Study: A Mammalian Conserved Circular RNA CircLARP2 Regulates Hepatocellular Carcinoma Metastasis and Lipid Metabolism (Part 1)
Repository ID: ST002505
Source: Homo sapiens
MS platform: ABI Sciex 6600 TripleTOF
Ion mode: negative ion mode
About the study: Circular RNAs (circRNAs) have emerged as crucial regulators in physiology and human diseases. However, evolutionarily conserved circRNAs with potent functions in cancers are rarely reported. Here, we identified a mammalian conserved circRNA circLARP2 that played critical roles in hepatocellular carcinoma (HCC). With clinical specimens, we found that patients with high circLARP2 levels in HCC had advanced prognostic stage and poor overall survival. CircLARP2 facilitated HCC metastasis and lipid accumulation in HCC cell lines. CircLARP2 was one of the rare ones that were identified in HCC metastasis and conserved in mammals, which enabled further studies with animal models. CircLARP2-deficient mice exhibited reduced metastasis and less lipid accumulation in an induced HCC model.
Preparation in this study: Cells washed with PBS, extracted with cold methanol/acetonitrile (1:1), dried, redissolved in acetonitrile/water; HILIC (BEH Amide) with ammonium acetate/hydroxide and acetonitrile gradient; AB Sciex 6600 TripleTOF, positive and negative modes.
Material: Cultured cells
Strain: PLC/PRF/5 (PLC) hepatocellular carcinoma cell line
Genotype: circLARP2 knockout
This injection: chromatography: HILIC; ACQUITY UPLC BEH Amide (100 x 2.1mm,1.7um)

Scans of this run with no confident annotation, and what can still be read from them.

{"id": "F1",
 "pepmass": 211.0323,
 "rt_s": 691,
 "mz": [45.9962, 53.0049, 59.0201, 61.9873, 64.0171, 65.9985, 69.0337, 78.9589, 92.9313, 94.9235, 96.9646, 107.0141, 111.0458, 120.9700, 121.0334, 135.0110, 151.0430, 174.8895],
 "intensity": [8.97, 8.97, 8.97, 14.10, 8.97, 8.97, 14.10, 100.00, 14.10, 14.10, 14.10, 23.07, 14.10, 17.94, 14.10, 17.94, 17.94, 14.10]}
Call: Formula: undetermined. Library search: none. The spectrum may be mixed.

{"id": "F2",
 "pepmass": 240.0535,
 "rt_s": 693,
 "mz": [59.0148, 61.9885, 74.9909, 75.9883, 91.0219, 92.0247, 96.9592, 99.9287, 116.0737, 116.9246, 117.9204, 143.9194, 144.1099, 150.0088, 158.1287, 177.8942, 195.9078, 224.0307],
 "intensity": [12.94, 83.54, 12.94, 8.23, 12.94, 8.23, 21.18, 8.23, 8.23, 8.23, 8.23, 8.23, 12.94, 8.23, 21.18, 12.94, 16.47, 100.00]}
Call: Fragments with one fitting formula: 59.0148 C2H3O2-. Formula: undetermined. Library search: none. The spectrum may be mixed.

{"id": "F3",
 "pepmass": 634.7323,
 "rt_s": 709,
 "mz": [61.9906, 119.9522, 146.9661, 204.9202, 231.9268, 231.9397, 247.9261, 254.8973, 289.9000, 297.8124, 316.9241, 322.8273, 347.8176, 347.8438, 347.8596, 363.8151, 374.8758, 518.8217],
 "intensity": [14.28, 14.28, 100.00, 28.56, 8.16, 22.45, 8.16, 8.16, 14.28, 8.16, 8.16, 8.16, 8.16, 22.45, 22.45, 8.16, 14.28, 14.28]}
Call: Reads as inorganic or metal-containing ion.

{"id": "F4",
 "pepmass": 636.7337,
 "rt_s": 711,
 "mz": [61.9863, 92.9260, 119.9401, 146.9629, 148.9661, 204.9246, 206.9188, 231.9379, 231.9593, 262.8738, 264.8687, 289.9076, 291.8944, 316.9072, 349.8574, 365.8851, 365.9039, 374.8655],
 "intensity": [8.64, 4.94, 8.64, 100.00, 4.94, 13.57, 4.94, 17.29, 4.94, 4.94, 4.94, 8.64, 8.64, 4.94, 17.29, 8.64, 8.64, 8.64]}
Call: Reads as inorganic or metal-containing ion.

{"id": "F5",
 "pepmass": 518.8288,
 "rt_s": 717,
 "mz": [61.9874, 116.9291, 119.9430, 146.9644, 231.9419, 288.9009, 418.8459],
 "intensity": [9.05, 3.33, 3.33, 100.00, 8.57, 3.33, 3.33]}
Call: Reads as inorganic or metal-containing ion. The spectrum may be mixed.
